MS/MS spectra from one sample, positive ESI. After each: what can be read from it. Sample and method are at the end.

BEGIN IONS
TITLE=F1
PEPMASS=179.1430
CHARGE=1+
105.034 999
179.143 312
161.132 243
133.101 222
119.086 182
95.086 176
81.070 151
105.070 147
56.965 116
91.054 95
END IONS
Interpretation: The ion is C12H19O+. Eluted at 236 s.
Fragment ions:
179.143: C12H19O+ (precursor)
161.132: C12H17+ (loss of H2O)
133.101: C10H13+ (loss of C2H6O)
119.086: C9H11+ (loss of C3H8O)
105.070: C8H9+ (loss of C4H10O)
95.086: C7H11+ (loss of C5H8O)
91.054: C7H7+ (loss of C5H12O)
81.070: C6H9+ (loss of C6H10O)

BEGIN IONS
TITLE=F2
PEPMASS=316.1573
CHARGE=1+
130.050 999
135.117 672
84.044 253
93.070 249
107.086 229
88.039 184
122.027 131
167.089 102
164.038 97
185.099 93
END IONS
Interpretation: Ion formula probably C15H26NO4S+. This spectrum alone may not be enough to confirm it. Eluted at 236 s.
Fragment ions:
185.099: C10H17OS+
167.089: C10H15S+
164.038: C5H10NO3S+
135.117: C10H15+
130.050: C5H8NO3+
122.027: C3H8NO2S+
107.086: C8H11+
93.070: C7H9+
88.039: C3H6NO2+
84.044: C4H6NO+

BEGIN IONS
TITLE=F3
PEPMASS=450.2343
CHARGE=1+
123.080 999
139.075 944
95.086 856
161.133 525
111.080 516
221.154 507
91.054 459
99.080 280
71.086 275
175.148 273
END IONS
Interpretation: C20H36NO10+; most likely C20H32O10 as [M+NH4]+. No structure assigned. Eluted at 236 s.
Fragment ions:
221.154: C14H21O2+
175.148: C13H19+
161.133: C12H17+
139.075: C8H11O2+
123.080: C8H11O+
111.080: C7H11O+
99.080: C6H11O+
95.086: C7H11+
91.054: C7H7+
71.086: C5H11+

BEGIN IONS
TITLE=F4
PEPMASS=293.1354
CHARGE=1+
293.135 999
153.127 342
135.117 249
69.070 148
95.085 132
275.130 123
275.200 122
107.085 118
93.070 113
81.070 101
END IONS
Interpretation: Ion formula probably C14H22NaO5+. This ion alone may not settle the call. Eluted at 237 s.
Fragment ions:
293.135: C14H22NaO5+ (precursor)
153.127: C10H17O+
135.117: C10H15+
107.085: C8H11+
95.085: C7H11+
93.070: C7H9+
81.070: C6H9+
69.070: C5H9+

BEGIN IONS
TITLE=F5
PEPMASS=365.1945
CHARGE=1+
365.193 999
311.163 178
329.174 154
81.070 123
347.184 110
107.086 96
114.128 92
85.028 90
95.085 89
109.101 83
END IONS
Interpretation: Mass differences fit H2O to 347.184, 2 H2O to 329.174, 3 H2O to 311.163. Fragments with one fitting formula: 114.128 C7H16N+, 109.101 C8H13+, 107.086 C8H11+, 95.085 C7H11+, 85.028 C4H5O2+, 81.070 C6H9+. Formula: undetermined. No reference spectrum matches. Eluted at 237 s.

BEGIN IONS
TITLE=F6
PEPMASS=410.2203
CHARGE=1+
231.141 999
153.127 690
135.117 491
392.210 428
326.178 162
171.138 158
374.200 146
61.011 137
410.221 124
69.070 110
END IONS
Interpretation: C18H36NO7S+; most likely C18H35NO7S as [M+H]+. No structure assigned. Eluted at 237 s.
Fragment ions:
410.221: C18H36NO7S+ (precursor)
392.210: C18H34NO6S+ (loss of H2O)
374.200: C18H32NO5S+ (loss of 2 H2O)
326.178: C17H28NO3S+ (loss of CH8O4)
231.141: C12H23O2S+
171.138: C10H19O2+
153.127: C10H17O+
135.117: C10H15+
69.070: C5H9+
61.011: C2H5S+

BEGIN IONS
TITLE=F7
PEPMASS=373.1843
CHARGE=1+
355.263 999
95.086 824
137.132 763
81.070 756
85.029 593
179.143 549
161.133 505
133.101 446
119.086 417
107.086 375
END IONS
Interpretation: Ion formula probably C18H29O8+. Eluted at 240 s.
Fragment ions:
179.143: C12H19O+
161.133: C12H17+
137.132: C10H17+
133.101: C10H13+
119.086: C9H11+
107.086: C8H11+
95.086: C7H11+
85.029: C4H5O2+
81.070: C6H9+

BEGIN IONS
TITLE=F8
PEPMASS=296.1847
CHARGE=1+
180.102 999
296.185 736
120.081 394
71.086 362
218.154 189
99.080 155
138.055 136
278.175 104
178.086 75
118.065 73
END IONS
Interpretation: Mass differences fit H2O to 278.175. Formula candidates: C16H26NO4+ (96% of fragment height). Under C16H26NO4+: peaks explained: 278.175 C16H24NO3+, 218.154 C14H20NO+, 180.102 C10H14NO2+, 178.086 C10H12NO2+, 138.055 C7H8NO2+, 120.081 C8H10N+, 118.065 C8H8N+, 99.080 C6H11O+, 71.086 C5H11+. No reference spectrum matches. Eluted at 240 s.

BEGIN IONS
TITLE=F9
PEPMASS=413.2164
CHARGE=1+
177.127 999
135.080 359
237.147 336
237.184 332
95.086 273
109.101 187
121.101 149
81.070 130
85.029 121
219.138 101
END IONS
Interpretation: C21H33O8+; most likely C21H32O8 as [M+H]+. No structure assigned. Eluted at 242 s.
Fragment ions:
237.184: C15H25O2+
219.138: C14H19O2+
177.127: C12H17O+
135.080: C9H11O+
121.101: C9H13+
109.101: C8H13+
95.086: C7H11+
85.029: C4H5O2+
81.070: C6H9+

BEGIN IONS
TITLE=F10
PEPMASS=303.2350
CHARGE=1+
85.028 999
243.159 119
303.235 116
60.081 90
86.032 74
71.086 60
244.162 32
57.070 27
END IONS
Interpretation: Fragments with one fitting formula: 85.028 C4H5O2+, 71.086 C5H11+, 60.081 C3H10N+. Often a marker: 85.028 (the acylcarnitine marker); isomers are possible. Formula candidates: C17H35O2S+ (61% of fragment height). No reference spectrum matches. Eluted at 242 s.

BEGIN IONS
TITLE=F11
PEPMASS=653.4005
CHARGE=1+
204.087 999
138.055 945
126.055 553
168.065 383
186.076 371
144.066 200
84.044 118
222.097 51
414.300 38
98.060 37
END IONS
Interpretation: [M+H]+ of C34H56N2O10; a weak lead is CC(=O)NC1C(OC2CCC3(C)C(C2)CC(O)C2C3CCC3(C)C(C(C)CCC(=O)NCC(=O)O)CCC23)OC(CO)C(O)C1O or something close to it. Eluted at 242 s.
Fragment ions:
222.097: C8H16NO6+
204.087: C8H14NO5+
186.076: C8H12NO4+
168.065: C8H10NO3+
144.066: C6H10NO3+
138.055: C7H8NO2+
126.055: C6H8NO2+
84.044: C4H6NO+
Structure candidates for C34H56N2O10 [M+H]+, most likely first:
0.30 CC(=O)NC1C(OC2CC3CC(O)CCC3(C)C3CCC4(C)C(C(C)CCC(=O)NCC(=O)O)CCC4C23)OC(CO)C(O)C1O
0.20 CC(=O)NC1C(OC2CCC3(C)C(C2)CC(O)C2C3CCC3(C)C(C(C)CCC(=O)NCC(=O)O)CCC23)OC(CO)C(O)C1O
0.50 none of these

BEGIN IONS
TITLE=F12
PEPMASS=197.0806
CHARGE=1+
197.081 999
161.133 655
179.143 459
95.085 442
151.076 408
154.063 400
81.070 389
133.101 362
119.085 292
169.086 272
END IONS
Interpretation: The ion is C10H13O4+. May be an in-source fragment. Eluted at 242 s.
Fragment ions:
197.081: C10H13O4+ (precursor)
169.086: C9H13O3+ (loss of CO)
154.063: C8H10O3+•
151.076: C9H11O2+ (loss of CH2O2)
119.085: C9H11+ (loss of CH2O4)
95.085: C7H11+
81.070: C6H9+

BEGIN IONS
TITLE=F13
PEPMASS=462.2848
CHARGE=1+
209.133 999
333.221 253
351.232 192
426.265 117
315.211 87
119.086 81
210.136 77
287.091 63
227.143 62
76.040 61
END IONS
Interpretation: C26H40NO6+; most likely C26H39NO6 as [M+H]+. No structure assigned. Class: Steroids and steroid derivatives. Eluted at 244 s.
Fragment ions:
426.265: C26H36NO4+ (loss of 2 H2O)
351.232: C24H31O2+
333.221: C24H29O+
315.211: C24H27+
227.143: C16H19O+
209.133: C16H17+
119.086: C9H11+
76.040: C2H6NO2+
Structure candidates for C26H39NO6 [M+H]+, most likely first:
0.10 CC(CCC(=O)NCC(=O)O)C1CCC2C3C(O)CC4=CC(=O)CCC4(C)C3CC(O)C12C (in silico)
0.90 none of these

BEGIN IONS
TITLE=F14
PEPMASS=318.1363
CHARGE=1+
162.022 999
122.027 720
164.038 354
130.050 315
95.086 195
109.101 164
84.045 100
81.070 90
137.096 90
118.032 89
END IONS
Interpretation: Ion formula probably C14H24NO5S+. Eluted at 244 s.
Fragment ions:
164.038: C5H10NO3S+
162.022: C5H8NO3S+
137.096: C9H13O+
130.050: C5H8NO3+
122.027: C3H8NO2S+
118.032: C4H8NOS+
109.101: C8H13+
95.086: C7H11+
84.045: C4H6NO+
81.070: C6H9+

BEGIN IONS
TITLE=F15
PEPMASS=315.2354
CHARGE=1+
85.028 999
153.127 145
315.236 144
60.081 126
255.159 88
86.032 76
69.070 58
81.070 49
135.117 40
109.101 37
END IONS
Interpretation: Fragments with one fitting formula: 153.127 C10H17O+, 85.028 C4H5O2+, 69.070 C5H9+, 60.081 C3H10N+. Often a marker: 85.028 (the acylcarnitine marker); isomers are possible. Formula: undetermined. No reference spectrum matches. Eluted at 245 s.

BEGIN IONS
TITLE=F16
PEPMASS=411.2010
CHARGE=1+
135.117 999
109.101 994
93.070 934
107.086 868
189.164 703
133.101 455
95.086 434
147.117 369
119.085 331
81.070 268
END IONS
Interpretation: Ion formula probably C21H31O8+. Eluted at 247 s.
Fragment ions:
189.164: C14H21+
147.117: C11H15+
135.117: C10H15+
133.101: C10H13+
119.085: C9H11+
109.101: C8H13+
107.086: C8H11+
95.086: C7H11+
93.070: C7H9+
81.070: C6H9+

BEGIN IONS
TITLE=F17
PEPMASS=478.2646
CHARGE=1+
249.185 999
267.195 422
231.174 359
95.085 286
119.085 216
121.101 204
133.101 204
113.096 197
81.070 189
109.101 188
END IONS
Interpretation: Formula candidates: C22H40NO10+ (100% of fragment height). The first would be C22H36O10 as [M+NH4]+. Under C22H40NO10+: peaks explained: 267.195 C16H27O3+, 249.185 C16H25O2+, 231.174 C16H23O+, 133.101 C10H13+, 121.101 C9H13+, 119.085 C9H11+, 113.096 C7H13O+, 109.101 C8H13+, 95.085 C7H11+, 81.070 C6H9+. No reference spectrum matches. Eluted at 248 s.

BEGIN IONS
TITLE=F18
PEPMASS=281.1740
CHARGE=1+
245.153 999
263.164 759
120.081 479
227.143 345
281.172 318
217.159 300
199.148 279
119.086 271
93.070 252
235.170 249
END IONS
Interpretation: Mass differences fit H2O to 263.164, 2 H2O to 245.153, 3 H2O to 227.143, CH2O2 + H2O to 217.159. Fragments with one fitting formula: 120.081 C8H10N+, 119.086 C9H11+, 93.070 C7H9+. Often a marker: 120.081 (phenylalanine immonium); isomers are possible. Formula: undetermined. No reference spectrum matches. Eluted at 249 s.

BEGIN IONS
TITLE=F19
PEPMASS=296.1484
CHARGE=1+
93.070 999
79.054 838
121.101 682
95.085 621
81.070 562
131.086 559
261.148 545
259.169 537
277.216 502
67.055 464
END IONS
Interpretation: C15H22NO5+; most likely C15H21NO5 as [M+H]+. No structure assigned. Eluted at 249 s.
Fragment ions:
131.086: C10H11+
121.101: C9H13+
95.085: C7H11+
93.070: C7H9+
81.070: C6H9+
79.054: C6H7+
67.055: C5H7+

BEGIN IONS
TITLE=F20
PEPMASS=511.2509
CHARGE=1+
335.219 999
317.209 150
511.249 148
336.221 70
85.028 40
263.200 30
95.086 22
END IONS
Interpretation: C24H40NaO10+; most likely C24H40O10 as [M+Na]+. No structure assigned. This scan alone may not settle the call. Eluted at 249 s.
Fragment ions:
511.249: C24H40NaO10+ (precursor)
335.219: C18H32NaO4+
317.209: C18H30NaO3+

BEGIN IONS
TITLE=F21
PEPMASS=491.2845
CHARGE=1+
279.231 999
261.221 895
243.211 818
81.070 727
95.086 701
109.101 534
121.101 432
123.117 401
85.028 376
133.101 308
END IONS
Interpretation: Fragments with one fitting formula: 133.101 C10H13+, 123.117 C9H15+, 121.101 C9H13+, 109.101 C8H13+, 95.086 C7H11+, 85.028 C4H5O2+, 81.070 C6H9+. Formula: undetermined. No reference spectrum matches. Eluted at 250 s.

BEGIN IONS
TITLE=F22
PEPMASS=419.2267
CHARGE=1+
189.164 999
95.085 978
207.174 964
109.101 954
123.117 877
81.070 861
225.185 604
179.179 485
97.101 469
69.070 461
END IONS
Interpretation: C20H35O9+; most likely C20H34O9 as [M+H]+. No structure assigned. Eluted at 250 s.
Fragment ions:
225.185: C14H25O2+
207.174: C14H23O+
189.164: C14H21+
179.179: C13H23+
123.117: C9H15+
109.101: C8H13+
97.101: C7H13+
95.085: C7H11+
81.070: C6H9+
69.070: C5H9+

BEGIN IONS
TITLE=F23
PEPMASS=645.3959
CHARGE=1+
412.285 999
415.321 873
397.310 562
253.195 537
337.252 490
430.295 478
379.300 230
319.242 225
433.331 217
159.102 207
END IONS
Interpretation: C32H57N2O11+; most likely C32H53NO11 as [M+NH4]+. No structure assigned. This scan alone may not settle the call. Eluted at 251 s.
Fragment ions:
433.331: C27H45O4+
415.321: C27H43O3+
337.252: C24H33O+
319.242: C24H31+
253.195: C19H25+
159.102: C8H15O3+

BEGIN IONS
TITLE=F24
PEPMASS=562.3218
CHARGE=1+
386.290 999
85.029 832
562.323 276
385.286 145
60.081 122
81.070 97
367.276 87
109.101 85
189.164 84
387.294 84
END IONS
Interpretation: C27H48NO11+; most likely C27H47NO11 as [M+H]+. No structure assigned. Eluted at 251 s.
Fragment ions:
562.323: C27H48NO11+ (precursor)
386.290: C21H40NO5+
189.164: C14H21+
109.101: C8H13+
85.029: C4H5O2+
81.070: C6H9+
60.081: C3H10N+

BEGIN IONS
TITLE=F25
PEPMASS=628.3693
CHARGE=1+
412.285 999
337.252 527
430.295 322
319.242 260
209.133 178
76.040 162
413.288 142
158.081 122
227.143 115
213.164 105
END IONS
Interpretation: C32H54NO11+; most likely C32H53NO11 as [M+H]+. No structure assigned. Eluted at 251 s.
Fragment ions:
430.295: C26H40NO4+
337.252: C24H33O+
319.242: C24H31+
227.143: C16H19O+
213.164: C16H21+
209.133: C16H17+
158.081: C7H12NO3+
76.040: C2H6NO2+
Structure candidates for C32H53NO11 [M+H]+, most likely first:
0.08 CC(CCC(=O)NCC(=O)O)C1CCC2C3C(O)CC4CC(OC5OC(CO)C(O)C(O)C5O)CCC4(C)C3CC(O)C12C (in silico)
0.03 CC(CCC(=O)NCC(=O)O)C1CCC2C3C(O)CC4CC(O)CCC4(C)C3CC(OC3OC(CO)C(O)C(O)C3O)C12C (in silico)
0.89 none of these

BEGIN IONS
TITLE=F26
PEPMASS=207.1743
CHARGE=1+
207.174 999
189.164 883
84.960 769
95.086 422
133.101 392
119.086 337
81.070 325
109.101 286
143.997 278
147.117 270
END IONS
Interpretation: C14H23O+; most likely C14H22O as [M+H]+. No structure assigned. Eluted at 253 s.
Fragment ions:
207.174: C14H23O+ (precursor)
189.164: C14H21+ (loss of H2O)
147.117: C11H15+ (loss of C3H8O)
133.101: C10H13+ (loss of C4H10O)
119.086: C9H11+ (loss of C5H12O)
109.101: C8H13+ (loss of C6H10O)
95.086: C7H11+
81.070: C6H9+

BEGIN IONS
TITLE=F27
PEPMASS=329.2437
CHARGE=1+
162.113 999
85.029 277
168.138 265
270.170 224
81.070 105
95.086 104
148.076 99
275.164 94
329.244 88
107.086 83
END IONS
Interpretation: Ion formula probably C17H33N2O4+. Eluted at 254 s.
Fragment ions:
329.244: C17H33N2O4+ (precursor)
270.170: C14H24NO4+ (loss of C3H9N)
168.138: C10H18NO+
162.113: C7H16NO3+
148.076: C9H10NO+
107.086: C8H11+
95.086: C7H11+
85.029: C4H5O2+
81.070: C6H9+
Structure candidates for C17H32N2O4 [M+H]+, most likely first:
0.09 C[N+](C)(C)CC(CC(=O)[O-])OC(=O)CC1(CCN)CCCCC1 (in silico)
0.05 CCCCCCCC(=N)CC(=O)OC(CC(=O)[O-])C[N+](C)(C)C (in silico)
0.86 none of these

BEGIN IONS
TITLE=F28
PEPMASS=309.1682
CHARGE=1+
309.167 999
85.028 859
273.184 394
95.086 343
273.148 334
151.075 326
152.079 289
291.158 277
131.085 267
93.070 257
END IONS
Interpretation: Mass differences fit H2O to 291.158, 2 H2O to 273.148. Fragments with one fitting formula: 131.085 C10H11+, 95.086 C7H11+, 93.070 C7H9+, 85.028 C4H5O2+. Formula: undetermined. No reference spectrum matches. Eluted at 255 s.

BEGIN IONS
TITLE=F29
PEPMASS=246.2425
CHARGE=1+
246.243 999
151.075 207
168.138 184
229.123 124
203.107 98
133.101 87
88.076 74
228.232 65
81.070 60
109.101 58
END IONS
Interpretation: Ion formula probably C14H32NO2+. Eluted at 255 s.

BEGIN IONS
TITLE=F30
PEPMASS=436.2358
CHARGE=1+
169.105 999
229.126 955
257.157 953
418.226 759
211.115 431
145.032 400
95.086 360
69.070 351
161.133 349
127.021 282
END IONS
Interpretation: Mass differences fit H2O to 418.226. Formula candidates: C20H38NO7S+ (100% of fragment height). The first would be C20H37NO7S as [M+H]+. Under C20H38NO7S+: assigned ions: 418.226 C20H36NO6S+, 257.157 C14H25O2S+, 229.126 C12H21O2S+, 211.115 C12H19OS+, 169.105 C10H17S+, 161.133 C12H17+, 145.032 C6H9O2S+, 127.021 C6H7OS+, 95.086 C7H11+, 69.070 C5H9+. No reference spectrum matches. Eluted at 256 s.

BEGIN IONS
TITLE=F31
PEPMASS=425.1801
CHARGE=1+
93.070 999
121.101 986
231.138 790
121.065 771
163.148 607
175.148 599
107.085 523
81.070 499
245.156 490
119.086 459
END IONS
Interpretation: Ion formula probably C21H29O9+. Eluted at 256 s.
Fragment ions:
231.138: C15H19O2+
175.148: C13H19+
163.148: C12H19+
121.101: C9H13+
121.065: C8H9O+
119.086: C9H11+
107.085: C8H11+
93.070: C7H9+
81.070: C6H9+

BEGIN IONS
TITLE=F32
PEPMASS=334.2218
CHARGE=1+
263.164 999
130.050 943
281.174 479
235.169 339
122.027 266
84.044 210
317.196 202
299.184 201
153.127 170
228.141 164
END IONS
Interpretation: Ion formula probably C16H32NO6+. This spectrum alone may not be enough to confirm it. Eluted at 257 s.
Fragment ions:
317.196: C16H29O6+ (loss of NH3)
281.174: C16H25O4+ (loss of 2 H2O + NH3)
263.164: C16H23O3+ (loss of H9NO3)
235.169: C15H23O2+ (loss of CH9NO4)
153.127: C10H17O+

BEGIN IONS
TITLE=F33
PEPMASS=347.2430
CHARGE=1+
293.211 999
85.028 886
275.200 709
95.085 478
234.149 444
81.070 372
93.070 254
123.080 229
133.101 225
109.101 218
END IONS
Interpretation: C18H35O6+; most likely C18H34O6 as [M+H]+. No structure assigned. Class: Fatty Acyls. Eluted at 258 s.
Fragment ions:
293.211: C18H29O3+ (loss of 3 H2O)
275.200: C18H27O2+ (loss of H8O4)
133.101: C10H13+
123.080: C8H11O+
109.101: C8H13+
95.085: C7H11+
93.070: C7H9+
85.028: C4H5O2+
81.070: C6H9+
Structure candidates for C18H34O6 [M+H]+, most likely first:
0.30 Phloionic acid, O=C(O)CCCCCCCC(O)C(O)CCCCCCCC(=O)O
0.70 none of these

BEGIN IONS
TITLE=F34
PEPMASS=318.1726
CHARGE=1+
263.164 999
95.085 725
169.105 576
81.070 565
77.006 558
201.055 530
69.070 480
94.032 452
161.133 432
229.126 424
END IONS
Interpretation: The ion is C15H28NO4S+. This scan alone may not settle the call. Eluted at 258 s.
Fragment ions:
229.126: C12H21O2S+ (loss of C3H7NO2)
169.105: C10H17S+
161.133: C12H17+
95.085: C7H11+
94.032: C2H8NOS+
81.070: C6H9+
77.006: C2H5OS+
69.070: C5H9+

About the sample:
Organism: Homo sapiens
Instrument: Q Exactive
Study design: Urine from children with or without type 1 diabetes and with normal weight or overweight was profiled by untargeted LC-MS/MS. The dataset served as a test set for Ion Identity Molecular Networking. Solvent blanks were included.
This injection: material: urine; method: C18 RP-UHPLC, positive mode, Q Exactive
Study: IIN - Seed Urine Data
Tags: Urine, Diabetes, Human
MassIVE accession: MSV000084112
